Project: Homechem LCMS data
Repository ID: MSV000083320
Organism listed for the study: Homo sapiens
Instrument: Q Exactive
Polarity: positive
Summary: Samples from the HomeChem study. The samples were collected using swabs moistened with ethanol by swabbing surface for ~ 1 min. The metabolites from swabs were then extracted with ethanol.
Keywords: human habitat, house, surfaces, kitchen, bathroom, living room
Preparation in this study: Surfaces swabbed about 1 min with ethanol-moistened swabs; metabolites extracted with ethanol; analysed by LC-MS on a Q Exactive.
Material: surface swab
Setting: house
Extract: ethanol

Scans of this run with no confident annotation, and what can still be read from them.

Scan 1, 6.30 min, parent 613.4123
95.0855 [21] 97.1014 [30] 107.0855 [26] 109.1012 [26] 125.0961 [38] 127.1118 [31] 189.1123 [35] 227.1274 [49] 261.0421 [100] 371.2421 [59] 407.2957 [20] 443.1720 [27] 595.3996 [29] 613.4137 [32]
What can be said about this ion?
Tentative composition C37H57O7+. This scan alone may not settle the call. Confidence 0.77.
Assigned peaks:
  613.4137 C37H57O7+ precursor
  595.3996 C37H55O6+ (H2O lost)
  407.2957 C28H39O2+
  371.2421 C20H35O6+
  227.1274 C12H19O4+
  189.1123 C9H17O4+
  127.1118 C8H15O+
  109.1012 C8H13+
  107.0855 C8H11+
  97.1014 C7H13+
  95.0855 C7H11+

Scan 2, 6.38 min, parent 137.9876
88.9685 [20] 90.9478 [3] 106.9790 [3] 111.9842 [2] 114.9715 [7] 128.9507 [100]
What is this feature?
Reads as inorganic or metal-containing ion. Confidence 0.80.

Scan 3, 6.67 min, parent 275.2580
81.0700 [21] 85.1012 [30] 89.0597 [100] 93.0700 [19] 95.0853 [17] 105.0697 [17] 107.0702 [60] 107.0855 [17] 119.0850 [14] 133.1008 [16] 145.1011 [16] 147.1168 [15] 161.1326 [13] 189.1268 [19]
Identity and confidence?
Tentatively 2-(2-dodecoxyethoxy)ethanol, CCCCCCCCCCCCOCCOCCO or a related isomer (C16H34O3, [M+H]+). Confidence 0.50.
Assigned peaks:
  107.0855 C8H11+
  107.0702 C4H11O3+
  95.0853 C7H11+
  93.0700 C7H9+
  85.1012 C6H13+
  81.0700 C6H9+
Chance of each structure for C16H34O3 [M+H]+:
  2-(2-dodecoxyethoxy)ethanol, CCCCCCCCCCCCOCCOCCO, p=0.36
  something else, p=0.64

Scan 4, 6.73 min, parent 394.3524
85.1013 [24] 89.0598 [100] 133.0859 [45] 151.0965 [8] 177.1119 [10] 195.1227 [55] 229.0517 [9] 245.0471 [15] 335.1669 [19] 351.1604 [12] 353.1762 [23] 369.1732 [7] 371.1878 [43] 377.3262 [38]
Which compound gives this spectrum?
Ion C21H48NO5+, likely [M+NH4]+ of C21H44O5; structure open. Class: Organooxygen compounds. This scan alone may not settle the call. Confidence 0.91.
Assigned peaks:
  377.3262 C21H45O5+ (NH3 lost)
  195.1227 C8H19O5+
  151.0965 C6H15O4+
  85.1013 C6H13+
Chance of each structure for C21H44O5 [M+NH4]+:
  2-[2-[2-(2-tridecoxyethoxy)ethoxy]ethoxy]ethanol, CCCCCCCCCCCCCOCCOCCOCCOCCO, p=0.12
  2-[2-[2-(2-tridecan-7-yloxyethoxy)ethoxy]ethoxy]ethanol, CCCCCCC(CCCCCC)OCCOCCOCCOCCO, p=0.06
  CCCCCCCCCCCC(C)OCCOCCOCCOCCO (in silico), p=0.04
  something else, p=0.78

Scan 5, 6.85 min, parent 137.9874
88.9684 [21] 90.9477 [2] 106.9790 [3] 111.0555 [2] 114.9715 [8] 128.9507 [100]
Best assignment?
Reads as inorganic or metal-containing ion. Confidence 0.80.

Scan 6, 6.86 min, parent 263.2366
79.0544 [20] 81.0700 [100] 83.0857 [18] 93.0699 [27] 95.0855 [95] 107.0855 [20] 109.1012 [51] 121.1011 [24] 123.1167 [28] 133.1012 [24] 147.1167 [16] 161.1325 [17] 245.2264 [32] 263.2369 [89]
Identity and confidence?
The ion is C18H31O+. Class: Fatty Acyls. Confidence 1.00.
Assigned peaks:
  263.2369 C18H31O+ precursor
  245.2264 C18H29+ (H2O lost)
  161.1325 C12H17+
  147.1167 C11H15+
  123.1167 C9H15+
  109.1012 C8H13+
  107.0855 C8H11+
  95.0855 C7H11+
  93.0699 C7H9+
  83.0857 C6H11+
  81.0700 C6H9+
  79.0544 C6H7+

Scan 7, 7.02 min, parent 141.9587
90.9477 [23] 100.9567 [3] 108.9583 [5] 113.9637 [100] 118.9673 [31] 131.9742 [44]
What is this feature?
Reads as inorganic or metal-containing ion. Confidence 0.80.

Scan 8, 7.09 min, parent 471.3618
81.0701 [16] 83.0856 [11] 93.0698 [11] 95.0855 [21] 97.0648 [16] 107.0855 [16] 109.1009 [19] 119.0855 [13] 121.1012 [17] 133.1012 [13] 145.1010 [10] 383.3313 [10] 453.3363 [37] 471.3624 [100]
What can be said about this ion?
By mass alone: 145.1010 C11H13+, 119.0855 C9H11+, 109.1009 C8H13+, 107.0855 C8H11+, 97.0648 C6H9O+, 95.0855 C7H11+, 93.0698 C7H9+, 83.0856 C6H11+, 81.0701 C6H9+. No formula scored well. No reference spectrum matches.
